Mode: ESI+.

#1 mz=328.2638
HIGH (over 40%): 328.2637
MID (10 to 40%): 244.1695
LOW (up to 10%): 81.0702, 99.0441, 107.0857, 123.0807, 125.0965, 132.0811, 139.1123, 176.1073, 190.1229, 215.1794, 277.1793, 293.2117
Best ion formula, uncertain: C22H34NO+. tR 265 s.
Peaks:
328.2637 C22H34NO+ precursor
244.1695 C16H22NO+ (loss of C6H12)
215.1794 C16H23+ (loss of C6H11NO)
190.1229 C12H16NO+ (loss of C10H18)
176.1073 C11H14NO+ (loss of C11H20)
139.1123 C9H15O+ (loss of C13H19N)
132.0811 C9H10N+ (loss of C13H24O)
125.0965 C8H13O+
123.0807 C8H11O+
107.0857 C8H11+
81.0702 C6H9+

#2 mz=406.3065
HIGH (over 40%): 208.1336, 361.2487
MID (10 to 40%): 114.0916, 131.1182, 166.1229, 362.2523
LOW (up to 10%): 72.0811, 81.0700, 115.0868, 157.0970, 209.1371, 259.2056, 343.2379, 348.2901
Best ion formula, uncertain: C23H40N3O3+. tR 269 s.
Peaks:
361.2487 C21H33N2O3+ (loss of C2H7N)
259.2056 C18H27O+ (loss of C5H13N3O2)
208.1336 C12H18NO2+ (loss of C11H22N2O)
166.1229 C10H16NO+
131.1182 C6H15N2O+
114.0916 C6H12NO+
72.0811 C4H10N+

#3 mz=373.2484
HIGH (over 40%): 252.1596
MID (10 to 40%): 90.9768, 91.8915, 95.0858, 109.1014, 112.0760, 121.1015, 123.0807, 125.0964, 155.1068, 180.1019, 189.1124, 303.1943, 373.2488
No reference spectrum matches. No formula scored well. By mass alone: 155.1068 C9H15O2+, 125.0964 C8H13O+, 123.0807 C8H11O+, 121.1015 C9H13+, 112.0760 C6H10NO+, 109.1014 C8H13+, 95.0858 C7H11+. tR 251 s.

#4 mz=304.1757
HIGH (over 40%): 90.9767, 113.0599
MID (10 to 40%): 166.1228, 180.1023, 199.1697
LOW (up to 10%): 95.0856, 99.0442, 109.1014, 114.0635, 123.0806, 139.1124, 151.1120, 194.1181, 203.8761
C14H26NO6+; most likely C14H22O6 as [M+NH4]+. No structure assigned. A better scan would help confirm this. tR 262 s.
Structure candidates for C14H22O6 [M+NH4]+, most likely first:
C=C(C)C(=O)OCCOCCOCCOC(=O)C(=C)C (41%)
something else (59%)
Peaks:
199.1697 C12H23O2+ (loss of C2H3NO4)
194.1181 C11H16NO2+ (loss of C3H10O4)
166.1228 C10H16NO+ (loss of C4H10O5)
151.1120 C10H15O+ (loss of C4H11NO5)
139.1124 C9H15O+ (loss of C5H11NO5)
123.0806 C8H11O+ (loss of C6H15NO5)
113.0599 C6H9O2+ (loss of C8H17NO4)
109.1014 C8H13+ (loss of C6H13NO6)
99.0442 C5H7O2+
95.0856 C7H11+

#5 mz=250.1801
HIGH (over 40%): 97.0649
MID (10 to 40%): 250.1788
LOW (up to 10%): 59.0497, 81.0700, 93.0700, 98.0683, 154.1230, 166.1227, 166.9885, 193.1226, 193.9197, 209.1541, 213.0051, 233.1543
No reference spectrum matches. Tentative formulas, best first: C15H24NO2+ (score 0.83, explains 62%). If right, neutral C15H23NO2, [M+H]+. Under C15H24NO2+: assigned ions: 233.1543 C15H21O2+, 209.1541 C13H21O2+, 193.1226 C12H17O2+, 166.1227 C10H16NO+, 154.1230 C9H16NO+, 97.0649 C6H9O+, 93.0700 C7H9+, 81.0700 C6H9+, 59.0497 C3H7O+. tR 270 s.

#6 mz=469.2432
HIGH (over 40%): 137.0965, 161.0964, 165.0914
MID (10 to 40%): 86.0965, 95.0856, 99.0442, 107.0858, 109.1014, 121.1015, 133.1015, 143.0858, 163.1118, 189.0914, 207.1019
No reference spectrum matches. No formula scored well. By mass alone: 163.1118 C11H15O+, 143.0858 C11H11+, 137.0965 C9H13O+, 133.1015 C10H13+, 121.1015 C9H13+, 109.1014 C8H13+, 107.0858 C8H11+, 99.0442 C5H7O2+, 95.0856 C7H11+, 86.0965 C5H12N+. tR 242 s.

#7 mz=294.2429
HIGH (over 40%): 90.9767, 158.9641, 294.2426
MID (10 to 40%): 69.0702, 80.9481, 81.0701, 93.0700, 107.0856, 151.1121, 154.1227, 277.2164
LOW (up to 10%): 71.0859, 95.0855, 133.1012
Best ion formula, uncertain: C18H32NO2+. Another ion of the same compound would help confirm this. Some main peaks are unassigned, so the spectrum may be mixed. tR 338 s.

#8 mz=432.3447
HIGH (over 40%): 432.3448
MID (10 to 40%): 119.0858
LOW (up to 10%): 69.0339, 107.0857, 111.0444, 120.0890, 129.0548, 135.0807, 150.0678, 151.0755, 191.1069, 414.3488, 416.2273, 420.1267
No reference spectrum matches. No formula scored well. By mass alone: 135.0807 C9H11O+, 119.0858 C9H11+, 107.0857 C8H11+, 69.0339 C4H5O+. tR 431 s.

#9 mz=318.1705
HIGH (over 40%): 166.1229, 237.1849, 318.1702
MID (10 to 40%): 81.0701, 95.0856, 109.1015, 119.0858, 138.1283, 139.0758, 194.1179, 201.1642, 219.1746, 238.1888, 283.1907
Best ion formula, uncertain: C18H24NO4+. tR 248 s.
Peaks:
318.1702 C18H24NO4+ precursor
219.1746 C15H23O+ (loss of C3HNO3)
201.1642 C15H21+ (loss of C3H3NO4)
194.1179 C11H16NO2+ (loss of C7H8O2)
166.1229 C10H16NO+ (loss of C8H8O3)
139.0758 C8H11O2+ (loss of C10H13NO2)
138.1283 C9H16N+ (loss of C9H8O4)
119.0858 C9H11+ (loss of C9H13NO4)
109.1015 C8H13+
95.0856 C7H11+
81.0701 C6H9+

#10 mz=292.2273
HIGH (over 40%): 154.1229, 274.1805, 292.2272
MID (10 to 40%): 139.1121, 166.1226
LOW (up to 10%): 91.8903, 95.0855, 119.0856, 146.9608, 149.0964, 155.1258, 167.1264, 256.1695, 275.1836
C18H30NO2+; most likely C18H29NO2 as [M+H]+. No structure assigned. tR 279 s.
Structure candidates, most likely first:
Nandrolone, CC12CCC3C4CCC(=O)C=C4CCC3C1CCC2O as [M+NH4]+ (7%)
CCC1CCC(C(=O)NC(C=CC(C)=O)=CC(C)C)CC1 as [M+H]+ (4%)
CC=CC(=CC(=CC)OC)NC(=O)C1CCC(CC)CC1 as [M+H]+ (4%)
something else (85%)
Peaks:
292.2272 C18H30NO2+ precursor
166.1226 C10H16NO+ (loss of C8H14O)
154.1229 C9H16NO+ (loss of C9H14O)
149.0964 C10H13O+ (loss of C8H17NO)
139.1121 C9H15O+ (loss of C9H15NO)
119.0856 C9H11+ (loss of C9H19NO2)
95.0855 C7H11+ (loss of C11H19NO2)

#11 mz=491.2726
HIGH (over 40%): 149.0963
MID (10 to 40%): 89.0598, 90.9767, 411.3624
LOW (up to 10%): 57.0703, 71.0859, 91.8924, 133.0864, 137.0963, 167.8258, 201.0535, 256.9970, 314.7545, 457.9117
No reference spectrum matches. No formula scored well. By mass alone: 149.0963 C10H13O+, 137.0963 C9H13O+, 133.0864 C6H13O3+, 89.0598 C4H9O2+, 71.0859 C5H11+, 57.0703 C4H9+. Possible markers: 89.0598 (polyethylene glycol unit). tR 420 s.

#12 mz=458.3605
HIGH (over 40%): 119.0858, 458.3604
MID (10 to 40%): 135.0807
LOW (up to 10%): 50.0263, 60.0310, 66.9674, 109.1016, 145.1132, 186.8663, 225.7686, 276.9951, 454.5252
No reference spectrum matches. No formula scored well. By mass alone: 135.0807 C9H11O+, 119.0858 C9H11+, 109.1016 C8H13+. tR 436 s.

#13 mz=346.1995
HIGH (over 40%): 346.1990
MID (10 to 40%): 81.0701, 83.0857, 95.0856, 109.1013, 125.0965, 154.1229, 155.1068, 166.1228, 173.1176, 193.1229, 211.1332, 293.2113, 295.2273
C18H29NNaO4+; most likely C18H29NO4 as [M+Na]+. No structure assigned. Another ion of the same compound would help confirm this. tR 248 s.
Peaks:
346.1990 C18H29NNaO4+ precursor
293.2113 C18H29O3+ (loss of NNaO)
211.1332 C12H19O3+ (loss of C6H10NNaO)
193.1229 C12H17O2+ (loss of C6H12NNaO2)
173.1176 C9H17O3+ (loss of C9H12NNaO)
166.1228 C10H16NO+ (loss of C8H13NaO3)
155.1068 C9H15O2+ (loss of C9H14NNaO2)
154.1229 C9H16NO+ (loss of C9H13NaO3)
125.0965 C8H13O+
109.1013 C8H13+
95.0856 C7H11+
83.0857 C6H11+
81.0701 C6H9+

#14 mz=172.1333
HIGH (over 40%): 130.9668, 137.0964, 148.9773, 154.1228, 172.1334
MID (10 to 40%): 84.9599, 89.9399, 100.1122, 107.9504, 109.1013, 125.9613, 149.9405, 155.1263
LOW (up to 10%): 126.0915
[M+H]+ of C9H17NO2; probably gabapentin, NCC1(CC(=O)O)CCCCC1 or a near isomer. tR 590 s.
Structure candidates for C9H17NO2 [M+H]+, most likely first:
gabapentin, NCC1(CC(=O)O)CCCCC1 (47%)
something else (53%)
Peaks:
172.1334 C9H18NO2+ precursor
154.1228 C9H16NO+ (loss of H2O)
137.0964 C9H13O+ (loss of H2O + NH3)
126.0915 C7H12NO+ (loss of C2H6O)
109.1013 C8H13+ (loss of CH5NO2)
100.1122 C6H14N+ (loss of C3H4O2)

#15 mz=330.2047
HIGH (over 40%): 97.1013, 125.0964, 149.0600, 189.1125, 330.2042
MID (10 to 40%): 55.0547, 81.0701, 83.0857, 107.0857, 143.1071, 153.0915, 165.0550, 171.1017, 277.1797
Best ion formula, uncertain: C18H29NNaO3+. Another ion of the same compound would help confirm this. tR 263 s.
Peaks:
330.2042 C18H29NNaO3+ precursor
277.1797 C17H25O3+ (loss of CH4NNa)
171.1017 C9H15O3+ (loss of C9H14NNa)
165.0550 C9H9O3+ (loss of C9H20NNa)
153.0915 C9H13O2+ (loss of C9H16NNaO)
149.0600 C9H9O2+ (loss of C9H20NNaO)
143.1071 C8H15O2+ (loss of C10H14NNaO)
125.0964 C8H13O+
107.0857 C8H11+
97.1013 C7H13+
83.0857 C6H11+
81.0701 C6H9+
55.0547 C4H7+

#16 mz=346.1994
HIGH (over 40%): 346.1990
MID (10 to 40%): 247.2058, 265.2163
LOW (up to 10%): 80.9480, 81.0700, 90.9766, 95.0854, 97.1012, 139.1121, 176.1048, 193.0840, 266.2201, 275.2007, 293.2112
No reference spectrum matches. No formula scored well. By mass alone: 139.1121 C9H15O+, 97.1012 C7H13+, 95.0854 C7H11+, 81.0700 C6H9+. tR 278 s.

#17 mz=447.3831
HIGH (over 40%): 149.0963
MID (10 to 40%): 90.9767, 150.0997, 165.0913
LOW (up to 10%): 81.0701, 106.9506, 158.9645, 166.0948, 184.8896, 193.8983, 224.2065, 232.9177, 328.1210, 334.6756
Best ion formula, uncertain: C29H51O3+. A better scan would help confirm this. tR 421 s.
Structure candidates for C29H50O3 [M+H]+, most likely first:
Tocopherylquinone, CC1=C(C)C(=O)C(CCC(C)(O)CCCC(C)CCCC(C)CCCC(C)C)=C(C)C1=O (23%)
13-hydroxy-alpha-tocopherol, Cc1c(C)c2c(c(C)c1O)CCC(C)(CCCC(C)CCCC(C)CCCC(C)CO)O2 (14%)
Cc1c(C)c2c(c(C)c1O)CCC(C)(CCCC(C)CCCC(C)CCC(O)C(C)C)O2 (4%)
something else (59%)
Peaks:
165.0913 C10H13O2+
149.0963 C10H13O+
81.0701 C6H9+

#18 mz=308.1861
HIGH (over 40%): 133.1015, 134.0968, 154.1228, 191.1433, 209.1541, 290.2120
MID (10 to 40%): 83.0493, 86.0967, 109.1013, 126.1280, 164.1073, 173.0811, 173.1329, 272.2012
C17H26NO4+; most likely C17H25NO4 as [M+H]+. No structure assigned. tR 243 s.
Structure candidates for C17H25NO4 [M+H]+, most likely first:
9-Methylstreptimidone, CC=CC(C)=CC(C)C(=O)CC(O)CC1CC(=O)NC(=O)C1 (19%)
something else (81%)
Peaks:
209.1541 C13H21O2+ (loss of C4H5NO2)
191.1433 C13H19O+ (loss of C4H7NO3)
173.1329 C13H17+ (loss of C4H9NO4)
173.0811 C8H13O4+ (loss of C9H13N)
164.1073 C10H14NO+ (loss of C7H12O3)
154.1228 C9H16NO+ (loss of C8H10O3)
134.0968 C9H12N+ (loss of C8H14O4)
133.1015 C10H13+ (loss of C7H13NO4)
126.1280 C8H16N+ (loss of C9H10O4)
109.1013 C8H13+ (loss of C9H13NO4)
86.0967 C5H12N+
83.0493 C5H7O+

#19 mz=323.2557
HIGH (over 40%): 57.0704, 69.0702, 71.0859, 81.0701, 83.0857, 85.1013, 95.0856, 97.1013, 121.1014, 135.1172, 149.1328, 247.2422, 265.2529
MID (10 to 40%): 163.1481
Best ion formula, uncertain: C18H36NaO3+. tR 359 s.
Peaks:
265.2529 C18H33O+ (loss of H3NaO2)
247.2422 C18H31+ (loss of H5NaO3)
163.1481 C12H19+ (loss of C6H17NaO3)
149.1328 C11H17+ (loss of C7H19NaO3)
135.1172 C10H15+ (loss of C8H21NaO3)
121.1014 C9H13+
97.1013 C7H13+
95.0856 C7H11+
85.1013 C6H13+
83.0857 C6H11+
81.0701 C6H9+
71.0859 C5H11+
69.0702 C5H9+
57.0704 C4H9+

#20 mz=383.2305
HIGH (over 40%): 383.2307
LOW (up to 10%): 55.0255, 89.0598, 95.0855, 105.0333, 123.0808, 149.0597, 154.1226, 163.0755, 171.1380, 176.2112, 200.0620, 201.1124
Best ion formula, uncertain: C21H32N2NaO3+. Another ion of the same compound would help confirm this. tR 270 s.
Peaks:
383.2307 C21H32N2NaO3+ precursor
201.1124 C11H16NNaO+•
171.1380 C10H19O2+
163.0755 C10H11O2+
154.1226 C9H16NO+
149.0597 C9H9O2+
123.0808 C8H11O+
105.0333 C7H5O+
95.0855 C7H11+

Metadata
Organism: Homo sapiens
MS platform: Q Exactive
Study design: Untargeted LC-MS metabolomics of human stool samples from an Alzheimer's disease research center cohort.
Material: stool
Data set: U19 Stanford ADRC Samples
